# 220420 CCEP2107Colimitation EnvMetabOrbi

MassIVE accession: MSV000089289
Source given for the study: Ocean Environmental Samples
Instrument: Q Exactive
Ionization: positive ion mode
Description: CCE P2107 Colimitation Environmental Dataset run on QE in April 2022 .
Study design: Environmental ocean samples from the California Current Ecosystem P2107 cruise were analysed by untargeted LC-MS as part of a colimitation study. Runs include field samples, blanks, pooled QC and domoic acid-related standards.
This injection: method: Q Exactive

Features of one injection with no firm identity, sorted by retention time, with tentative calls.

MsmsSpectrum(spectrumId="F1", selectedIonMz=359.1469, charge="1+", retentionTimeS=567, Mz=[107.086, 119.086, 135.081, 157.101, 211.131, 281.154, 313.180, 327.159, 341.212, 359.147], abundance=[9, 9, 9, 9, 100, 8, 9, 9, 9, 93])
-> Likely formula C18H24O6 ([M+Na]+, ion C18H24NaO6+).
Assigned peaks: 359.147 C18H24NaO6+ (precursor) | 211.131 C10H20NaO3+ | 157.101 C12H13+ | 135.081 C9H11O+ | 119.086 C9H11+ | 107.086 C8H11+

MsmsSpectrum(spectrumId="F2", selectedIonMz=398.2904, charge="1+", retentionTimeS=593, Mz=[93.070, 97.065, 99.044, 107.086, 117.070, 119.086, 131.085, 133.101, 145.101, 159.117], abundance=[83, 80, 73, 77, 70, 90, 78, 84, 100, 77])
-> Likely formula C22H36O5 ([M+NH4]+, ion C22H40NO5+).
Assigned peaks: 159.117 C12H15+ | 145.101 C11H13+ | 133.101 C10H13+ | 131.085 C10H11+ | 119.086 C9H11+ | 117.070 C9H9+ | 107.086 C8H11+ | 99.044 C5H7O2+ | 97.065 C6H9O+ | 93.070 C7H9+

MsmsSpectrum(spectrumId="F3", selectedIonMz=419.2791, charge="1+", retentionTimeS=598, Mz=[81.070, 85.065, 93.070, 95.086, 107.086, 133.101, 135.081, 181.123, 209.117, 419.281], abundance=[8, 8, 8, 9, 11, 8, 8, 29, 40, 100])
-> [M+H]+ of C25H38O5; a weak lead is smenopyrone, CCc1oc(C(C)C(O)C(C)C2=C(C)C(=O)C(C)C(C(C)CC)O2)c(C)c(=O)c1C or something close to it.
Assigned peaks: 419.281 C25H39O5+ (precursor) | 209.117 C12H17O3+ | 181.123 C11H17O2+ | 135.081 C9H11O+ | 133.101 C10H13+ | 107.086 C8H11+ | 95.086 C7H11+ | 93.070 C7H9+ | 85.065 C5H9O+ | 81.070 C6H9+
Candidates for C25H38O5 [M+H]+, with the chance of each: smenopyrone, CCc1oc(C(C)C(O)C(C)C2=C(C)C(=O)C(C)C(C(C)CC)O2)c(C)c(=O)c1C (0.17) | something else (0.83)

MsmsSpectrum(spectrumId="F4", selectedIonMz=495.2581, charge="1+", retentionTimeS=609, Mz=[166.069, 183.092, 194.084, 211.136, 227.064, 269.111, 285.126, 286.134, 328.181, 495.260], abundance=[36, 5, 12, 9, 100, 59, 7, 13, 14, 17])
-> Best ion formula, uncertain: C31H35N4S+.
Assigned peaks: 495.260 C31H35N4S+ (precursor) | 328.181 C22H22N3+ | 286.134 C19H16N3+ | 269.111 C16H17N2S+ | 227.064 C13H11N2S+ | 194.084 C13H10N2+• | 183.092 C12H11N2+ | 166.069 C9H12NS+

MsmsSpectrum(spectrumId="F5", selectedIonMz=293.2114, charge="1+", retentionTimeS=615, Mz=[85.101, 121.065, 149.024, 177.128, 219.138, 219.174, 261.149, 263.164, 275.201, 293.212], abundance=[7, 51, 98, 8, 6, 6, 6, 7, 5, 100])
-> Composition C18H29O3+; not identified further.

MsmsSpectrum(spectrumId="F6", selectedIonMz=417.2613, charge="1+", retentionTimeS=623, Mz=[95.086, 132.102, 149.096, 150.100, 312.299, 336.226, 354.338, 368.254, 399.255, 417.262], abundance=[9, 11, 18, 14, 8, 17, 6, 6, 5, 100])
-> Best ion formula, uncertain: C23H38NaO5+.
Assigned peaks: 417.262 C23H38NaO5+ (precursor) | 149.096 C10H13O+ | 95.086 C7H11+

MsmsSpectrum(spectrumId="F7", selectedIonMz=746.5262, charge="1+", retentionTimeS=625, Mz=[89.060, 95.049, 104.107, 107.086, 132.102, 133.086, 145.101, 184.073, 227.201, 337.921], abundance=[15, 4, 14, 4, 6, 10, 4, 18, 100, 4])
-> Likely formula C36H72O14 ([M+NH4]+, ion C36H76NO14+).
Assigned peaks: 227.201 C14H27O2+ | 184.073 C9H12O4+• | 145.101 C11H13+ | 133.086 C6H13O3+ | 107.086 C8H11+ | 89.060 C4H9O2+
Candidates for C36H72O14 [M+NH4]+, with the chance of each: CCCCCCCCCCCC(=O)OCCOCCOCCOCCOCCOCCOCCOCCOCCOCCOCCOCCO (0.48) | something else (0.52)

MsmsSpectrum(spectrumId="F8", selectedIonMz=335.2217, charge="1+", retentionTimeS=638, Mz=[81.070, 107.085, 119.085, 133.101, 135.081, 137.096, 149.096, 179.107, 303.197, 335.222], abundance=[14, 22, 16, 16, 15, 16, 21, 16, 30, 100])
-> Composition C20H31O4+; not identified further.
Assigned peaks: 335.222 C20H31O4+ (precursor) | 179.107 C11H15O2+ | 149.096 C10H13O+ | 137.096 C9H13O+ | 135.081 C9H11O+ | 133.101 C10H13+ | 119.085 C9H11+ | 107.085 C8H11+ | 81.070 C6H9+
